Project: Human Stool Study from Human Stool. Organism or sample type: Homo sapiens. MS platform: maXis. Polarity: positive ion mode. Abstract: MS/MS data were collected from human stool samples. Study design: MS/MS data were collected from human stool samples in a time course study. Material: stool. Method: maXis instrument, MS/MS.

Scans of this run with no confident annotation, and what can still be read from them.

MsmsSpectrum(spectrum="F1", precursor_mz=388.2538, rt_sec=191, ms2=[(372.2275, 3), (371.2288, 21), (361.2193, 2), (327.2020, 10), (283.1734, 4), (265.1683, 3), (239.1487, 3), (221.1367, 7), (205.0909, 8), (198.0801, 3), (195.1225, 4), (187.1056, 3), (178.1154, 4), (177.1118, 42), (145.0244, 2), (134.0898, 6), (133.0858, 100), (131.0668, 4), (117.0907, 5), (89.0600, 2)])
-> [M+NH4]+ of C16H34O9, probably Octaethylene glycol, OCCOCCOCCOCCOCCOCCOCCOCCO. Likely class: Organooxygen compounds.
Possible structures for C16H34O9 [M+NH4]+ (probability): Octaethylene glycol, OCCOCCOCCOCCOCCOCCOCCOCCO: 89% | other: 11%
Peak formulas, by exact mass: 117.0907: C6H13O2+ | 133.0858: C6H13O3+ (*CCOCCOCCO) | 177.1118: C8H17O4+ (*CCOCCOCCOCCO) | 195.1225: C8H19O5+ (*OCCOCCOCCOCCO) | 327.2020: C14H31O8+ (*OCCOCCOCCOCCOCCOCCOCCO) | 371.2288: C16H35O9+

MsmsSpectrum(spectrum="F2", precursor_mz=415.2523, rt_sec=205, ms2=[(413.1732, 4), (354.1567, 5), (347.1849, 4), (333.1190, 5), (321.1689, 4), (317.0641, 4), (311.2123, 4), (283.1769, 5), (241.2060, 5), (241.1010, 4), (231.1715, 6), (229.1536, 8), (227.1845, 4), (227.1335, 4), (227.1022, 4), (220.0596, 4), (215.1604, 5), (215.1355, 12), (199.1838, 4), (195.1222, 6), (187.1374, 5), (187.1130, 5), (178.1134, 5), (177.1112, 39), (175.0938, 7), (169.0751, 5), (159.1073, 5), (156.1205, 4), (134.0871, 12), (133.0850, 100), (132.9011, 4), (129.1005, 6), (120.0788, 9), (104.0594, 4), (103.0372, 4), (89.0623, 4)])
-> Tentatively Nonaethylene glycol, OCCOCCOCCOCCOCCOCCOCCOCCOCCO (C18H38O10, [M+H]+).
Possible structures for C18H38O10 [M+H]+ (probability): Nonaethylene glycol, OCCOCCOCCOCCOCCOCCOCCOCCOCCO: 70% | COCOCOCCCOCOCCCOCOCCCOCCOCCO: 4% | other: 26%
Peak formulas, by exact mass: 103.0372: C4H7O3+ | 133.0850: C6H13O3+ | 177.1112: C8H17O4+ | 187.1130: C13H15O+ | 195.1222: C8H19O5+ | 283.1769: C12H27O7+

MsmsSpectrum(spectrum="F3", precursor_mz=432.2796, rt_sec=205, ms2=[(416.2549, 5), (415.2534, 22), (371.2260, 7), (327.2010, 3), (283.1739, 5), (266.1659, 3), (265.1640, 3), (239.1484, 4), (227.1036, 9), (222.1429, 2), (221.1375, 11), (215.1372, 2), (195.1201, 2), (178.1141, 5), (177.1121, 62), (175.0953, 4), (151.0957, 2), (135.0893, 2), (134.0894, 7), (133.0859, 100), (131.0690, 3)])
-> [M+NH4]+ of C18H38O10, probably Nonaethylene glycol, OCCOCCOCCOCCOCCOCCOCCOCCOCCO.
Possible structures for C18H38O10 [M+NH4]+ (probability): Nonaethylene glycol, OCCOCCOCCOCCOCCOCCOCCOCCOCCO: 89% | other: 11%
Peak formulas, by exact mass: 133.0859: C6H13O3+ (*CCOCCOCCO) | 177.1121: C8H17O4+ (*CCOCCOCCOCCO) | 221.1375: C10H21O5+ (*CCOCCOCCOCCOCCO) | 283.1739: C12H27O7+ (*OCCOCCOCCOCCOCCOCCO) | 371.2260: C16H35O9+ (*OCCOCCOCCOCCOCCOCCOCCOCCO) | 415.2534: C18H39O10+

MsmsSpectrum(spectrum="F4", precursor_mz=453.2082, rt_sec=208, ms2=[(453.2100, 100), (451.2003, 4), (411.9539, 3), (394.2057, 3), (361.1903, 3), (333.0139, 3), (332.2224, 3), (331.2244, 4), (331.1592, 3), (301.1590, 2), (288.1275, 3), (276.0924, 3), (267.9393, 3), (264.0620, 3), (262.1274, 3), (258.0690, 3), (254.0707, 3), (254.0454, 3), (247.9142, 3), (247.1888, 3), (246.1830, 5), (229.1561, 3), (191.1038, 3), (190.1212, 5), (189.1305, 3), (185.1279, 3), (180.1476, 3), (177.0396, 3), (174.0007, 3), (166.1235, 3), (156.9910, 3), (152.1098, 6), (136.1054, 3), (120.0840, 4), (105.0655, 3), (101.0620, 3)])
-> The ion is C18H38KO10+. Another ion of the same compound would help confirm this.

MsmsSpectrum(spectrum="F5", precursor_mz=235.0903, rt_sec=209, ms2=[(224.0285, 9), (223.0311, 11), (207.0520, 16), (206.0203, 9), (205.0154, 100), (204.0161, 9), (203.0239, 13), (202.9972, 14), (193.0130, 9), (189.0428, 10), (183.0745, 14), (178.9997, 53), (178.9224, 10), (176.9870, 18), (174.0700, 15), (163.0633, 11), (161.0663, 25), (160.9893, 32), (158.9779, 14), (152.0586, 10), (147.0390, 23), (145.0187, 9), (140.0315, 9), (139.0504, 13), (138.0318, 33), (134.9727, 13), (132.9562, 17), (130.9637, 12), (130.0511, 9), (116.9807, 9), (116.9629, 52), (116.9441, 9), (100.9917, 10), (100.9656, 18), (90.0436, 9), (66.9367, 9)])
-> Likely iron adduct ion: FeC11H19N2+.

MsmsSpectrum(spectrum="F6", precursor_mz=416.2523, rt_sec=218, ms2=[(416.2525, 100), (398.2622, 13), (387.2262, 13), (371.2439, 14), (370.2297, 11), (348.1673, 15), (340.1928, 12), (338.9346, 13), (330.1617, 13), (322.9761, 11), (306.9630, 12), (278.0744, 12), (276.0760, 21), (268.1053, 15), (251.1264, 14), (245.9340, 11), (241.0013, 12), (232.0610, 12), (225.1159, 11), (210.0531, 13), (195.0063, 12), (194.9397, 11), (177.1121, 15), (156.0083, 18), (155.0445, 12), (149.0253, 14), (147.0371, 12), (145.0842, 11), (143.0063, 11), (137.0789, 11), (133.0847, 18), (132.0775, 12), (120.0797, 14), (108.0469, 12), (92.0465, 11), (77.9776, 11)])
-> Best ion formula, uncertain: C21H35N3NaO4+. Another ion of the same compound would help confirm this.

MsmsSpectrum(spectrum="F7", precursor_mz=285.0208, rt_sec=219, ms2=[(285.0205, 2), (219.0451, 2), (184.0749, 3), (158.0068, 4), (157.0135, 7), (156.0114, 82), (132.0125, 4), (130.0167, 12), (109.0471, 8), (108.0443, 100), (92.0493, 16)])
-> [M+H]+ of C10H9ClN4O2S, probably Sulfachloropyridazine, Nc1ccc(S(=O)(=O)Nc2ccc(Cl)nn2)cc1.
Possible structures for C10H9ClN4O2S [M+H]+ (probability): Sulfachloropyridazine, Nc1ccc(S(=O)(=O)Nc2ccc(Cl)nn2)cc1: 90% | Sulfaclozine, Nc1ccc(S(=O)(=O)Nc2cncc(Cl)n2)cc1: 4% | other: 6%
Peak formulas, by exact mass: 92.0493: C6H6N+ (*c1ccc(N)cc1) | 108.0443: C6H6NO+ | 130.0167: C4H5ClN3+ (*Nc1ccc(Cl)nn1) | 156.0114: C6H6NO2S+ (*S(=O)(=O)c1ccc(N)cc1) | 285.0205: precursor

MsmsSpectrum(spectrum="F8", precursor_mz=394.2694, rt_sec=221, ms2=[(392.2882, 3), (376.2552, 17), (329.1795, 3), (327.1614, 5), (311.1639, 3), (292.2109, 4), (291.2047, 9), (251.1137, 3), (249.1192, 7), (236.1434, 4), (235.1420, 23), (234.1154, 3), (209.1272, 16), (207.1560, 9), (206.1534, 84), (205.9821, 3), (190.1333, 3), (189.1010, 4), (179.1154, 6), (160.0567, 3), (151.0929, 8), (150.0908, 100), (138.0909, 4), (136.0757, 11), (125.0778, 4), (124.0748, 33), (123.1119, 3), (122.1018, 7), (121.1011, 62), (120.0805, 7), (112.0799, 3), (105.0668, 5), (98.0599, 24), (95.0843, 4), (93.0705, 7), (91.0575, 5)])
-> Best ion formula, uncertain: C21H36N3O4+.
Peak formulas, by exact mass: 93.0705: C7H9+ | 98.0599: C5H8NO+ | 105.0668: C3H9N2O2+ | 120.0805: C8H10N+ | 121.1011: C9H13+ | 124.0748: C7H10NO+ | 136.0757: C8H10NO+ | 150.0908: C9H12NO+ | 206.1534: C13H20NO+ | 209.1272: C11H17N2O2+ | 235.1420: C13H19N2O2+ | 291.2047: C17H27N2O2+ | 376.2552: C21H34N3O3+

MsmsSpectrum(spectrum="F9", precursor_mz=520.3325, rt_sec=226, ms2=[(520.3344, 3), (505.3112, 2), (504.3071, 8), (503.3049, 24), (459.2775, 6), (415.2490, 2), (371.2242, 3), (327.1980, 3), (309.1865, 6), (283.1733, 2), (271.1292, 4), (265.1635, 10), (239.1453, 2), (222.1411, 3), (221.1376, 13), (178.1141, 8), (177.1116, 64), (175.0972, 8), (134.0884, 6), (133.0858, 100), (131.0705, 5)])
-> [M+NH4]+ of C22H46O12, probably undecaethylene glycol, OCCOCCOCCOCCOCCOCCOCCOCCOCCOCCOCCO. This scan alone may not settle the call.
Possible structures for C22H46O12 [M+NH4]+ (probability): undecaethylene glycol, OCCOCCOCCOCCOCCOCCOCCOCCOCCOCCOCCO: 77% | other: 23%
Peak formulas, by exact mass: 131.0705: C6H11O3+ | 133.0858: C6H13O3+ (*CCOCCOCCO) | 175.0972: C8H15O4+ | 177.1116: C8H17O4+ (*CCOCCOCCOCCO) | 221.1376: C10H21O5+ (*CCOCCOCCOCCOCCO) | 265.1635: C12H25O6+ (*CCOCCOCCOCCOCCOCCO) | 459.2775: C20H43O11+ (*OCCOCCOCCOCCOCCOCCOCCOCCOCCOCCO) | 503.3049: C22H47O12+ | 520.3344: precursor

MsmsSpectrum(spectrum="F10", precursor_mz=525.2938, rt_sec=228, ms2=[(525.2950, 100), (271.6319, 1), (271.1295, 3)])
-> [M+Na]+ of C22H46O12, probably undecaethylene glycol, OCCOCCOCCOCCOCCOCCOCCOCCOCCOCCOCCO. Another ion of the same compound would help confirm this.

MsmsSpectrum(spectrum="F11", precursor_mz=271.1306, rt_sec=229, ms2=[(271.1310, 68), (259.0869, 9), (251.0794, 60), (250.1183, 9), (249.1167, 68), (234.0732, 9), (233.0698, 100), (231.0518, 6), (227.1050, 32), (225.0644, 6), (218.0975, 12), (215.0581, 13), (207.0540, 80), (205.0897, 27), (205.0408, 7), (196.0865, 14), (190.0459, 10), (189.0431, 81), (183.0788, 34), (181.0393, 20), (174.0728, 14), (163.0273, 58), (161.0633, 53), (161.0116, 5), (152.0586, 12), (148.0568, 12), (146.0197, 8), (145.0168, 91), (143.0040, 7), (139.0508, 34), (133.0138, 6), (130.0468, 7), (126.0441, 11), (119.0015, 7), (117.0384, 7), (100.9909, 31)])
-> Likely calcium adduct ion: CaC9H24N2O3Na+.

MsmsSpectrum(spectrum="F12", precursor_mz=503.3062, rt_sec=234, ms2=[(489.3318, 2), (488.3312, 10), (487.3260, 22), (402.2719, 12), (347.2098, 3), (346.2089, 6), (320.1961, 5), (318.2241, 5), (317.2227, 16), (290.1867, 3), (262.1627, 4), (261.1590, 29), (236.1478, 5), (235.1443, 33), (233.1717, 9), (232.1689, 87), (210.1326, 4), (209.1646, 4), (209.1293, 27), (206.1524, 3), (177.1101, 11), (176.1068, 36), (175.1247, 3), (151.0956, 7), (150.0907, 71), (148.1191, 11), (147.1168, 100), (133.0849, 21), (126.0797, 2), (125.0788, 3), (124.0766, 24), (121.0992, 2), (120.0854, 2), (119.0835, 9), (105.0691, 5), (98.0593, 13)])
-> The ion is C22H47O12+. This scan alone may not settle the call. Much of the strong signal is not assigned to this ion.

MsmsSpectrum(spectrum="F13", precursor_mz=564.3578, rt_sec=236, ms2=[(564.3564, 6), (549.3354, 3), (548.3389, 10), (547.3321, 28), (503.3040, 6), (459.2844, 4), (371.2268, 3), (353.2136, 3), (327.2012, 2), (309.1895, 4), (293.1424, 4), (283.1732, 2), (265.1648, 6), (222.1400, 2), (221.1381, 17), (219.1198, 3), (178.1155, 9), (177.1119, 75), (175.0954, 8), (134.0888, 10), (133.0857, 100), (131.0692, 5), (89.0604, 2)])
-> Tentatively dodecaethylene glycol, OCCOCCOCCOCCOCCOCCOCCOCCOCCOCCOCCOCCO (C24H50O13, [M+NH4]+).
Possible structures for C24H50O13 [M+NH4]+ (probability): dodecaethylene glycol, OCCOCCOCCOCCOCCOCCOCCOCCOCCOCCOCCOCCO: 63% | COC(COCCOCCOCCOCCOCCOCCOCCOCCOCCOCCO)OC: 3% | other: 34%
Peak formulas, by exact mass: 131.0692: C6H11O3+ | 133.0857: C6H13O3+ | 175.0954: C8H15O4+ | 177.1119: C8H17O4+ | 221.1381: C10H21O5+ | 265.1648: C12H25O6+ | 503.3040: C22H47O12+ | 547.3321: C24H51O13+ | 564.3564: precursor

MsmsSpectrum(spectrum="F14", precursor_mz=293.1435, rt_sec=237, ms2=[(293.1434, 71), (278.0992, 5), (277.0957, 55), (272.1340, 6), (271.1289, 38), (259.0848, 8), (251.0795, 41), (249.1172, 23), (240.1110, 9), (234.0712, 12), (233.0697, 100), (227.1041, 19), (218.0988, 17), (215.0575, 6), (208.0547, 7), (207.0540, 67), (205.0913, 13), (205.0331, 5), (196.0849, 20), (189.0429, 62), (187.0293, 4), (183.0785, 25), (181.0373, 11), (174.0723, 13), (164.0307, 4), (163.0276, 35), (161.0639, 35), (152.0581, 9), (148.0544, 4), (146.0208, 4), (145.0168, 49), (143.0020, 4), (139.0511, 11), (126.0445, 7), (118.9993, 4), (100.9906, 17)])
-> Likely calcium adduct ion: CaC15H25O3+.

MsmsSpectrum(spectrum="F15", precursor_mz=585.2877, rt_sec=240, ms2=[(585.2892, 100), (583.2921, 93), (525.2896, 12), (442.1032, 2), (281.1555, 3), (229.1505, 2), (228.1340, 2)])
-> Best ion formula, uncertain: C24H50KO13+. Another ion of the same compound would help confirm this.

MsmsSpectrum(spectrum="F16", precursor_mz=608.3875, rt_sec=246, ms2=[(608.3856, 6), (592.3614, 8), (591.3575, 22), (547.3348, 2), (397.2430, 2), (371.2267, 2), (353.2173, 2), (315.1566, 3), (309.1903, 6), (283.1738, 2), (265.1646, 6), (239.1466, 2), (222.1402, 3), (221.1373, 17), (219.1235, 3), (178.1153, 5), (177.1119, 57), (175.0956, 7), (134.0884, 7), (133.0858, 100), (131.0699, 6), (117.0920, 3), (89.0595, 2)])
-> [M+NH4]+ of C26H54O14, probably HO-PEG13-OH, OCCOCCOCCOCCOCCOCCOCCOCCOCCOCCOCCOCCOCCO. Likely class: Organooxygen compounds.
Possible structures for C26H54O14 [M+NH4]+ (probability): HO-PEG13-OH, OCCOCCOCCOCCOCCOCCOCCOCCOCCOCCOCCOCCOCCO: 74% | other: 26%
Peak formulas, by exact mass: 131.0699: C6H11O3+ | 133.0858: C6H13O3+ (*CCOCCOCCO) | 175.0956: C8H15O4+ | 177.1119: C8H17O4+ (*CCOCCOCCOCCO) | 221.1373: C10H21O5+ (*CCOCCOCCOCCOCCO) | 265.1646: C12H25O6+ (*CCOCCOCCOCCOCCOCCO) | 309.1903: C14H29O7+ (*CCOCCOCCOCCOCCOCCOCCO) | 591.3575: C26H55O14+ | 608.3856: precursor
